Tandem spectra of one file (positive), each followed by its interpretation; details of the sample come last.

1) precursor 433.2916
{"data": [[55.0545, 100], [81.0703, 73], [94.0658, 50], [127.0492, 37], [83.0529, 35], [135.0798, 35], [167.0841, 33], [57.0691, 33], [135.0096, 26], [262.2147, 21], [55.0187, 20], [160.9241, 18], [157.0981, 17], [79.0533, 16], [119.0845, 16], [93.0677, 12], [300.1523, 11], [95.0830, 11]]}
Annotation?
Low-mass fragments fit 127.0492 C5H7N2O2+, 119.0845 C9H11+, 81.0703 C6H9+, 79.0533 C6H7+, 57.0691 C4H9+, 55.0545 C4H7+. RT 5.7 min.

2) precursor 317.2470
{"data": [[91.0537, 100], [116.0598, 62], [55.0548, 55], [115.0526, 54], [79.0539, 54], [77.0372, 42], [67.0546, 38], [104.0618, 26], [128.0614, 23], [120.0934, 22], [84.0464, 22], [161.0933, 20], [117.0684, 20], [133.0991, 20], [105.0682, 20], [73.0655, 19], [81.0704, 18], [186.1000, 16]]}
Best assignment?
The ion is C21H33O2+. RT 5.6 min.

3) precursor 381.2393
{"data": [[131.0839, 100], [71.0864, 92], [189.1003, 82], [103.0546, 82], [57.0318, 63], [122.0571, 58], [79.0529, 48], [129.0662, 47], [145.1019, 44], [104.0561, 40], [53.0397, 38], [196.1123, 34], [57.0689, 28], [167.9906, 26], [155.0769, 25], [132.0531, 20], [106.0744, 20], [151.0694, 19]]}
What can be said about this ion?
Low-mass fragments fit 103.0546 C8H7+, 57.0689 C4H9+. RT 5.6 min.

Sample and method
Sample origin: Tunicata
Acquired on: 6545 Q-TOF LC/MS
Study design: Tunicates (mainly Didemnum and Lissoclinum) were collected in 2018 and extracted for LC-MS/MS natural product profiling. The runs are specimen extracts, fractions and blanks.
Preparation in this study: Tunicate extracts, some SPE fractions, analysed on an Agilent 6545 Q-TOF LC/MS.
Method: Agilent 6545 Q-TOF LC/MS
Material: tunicate
Project: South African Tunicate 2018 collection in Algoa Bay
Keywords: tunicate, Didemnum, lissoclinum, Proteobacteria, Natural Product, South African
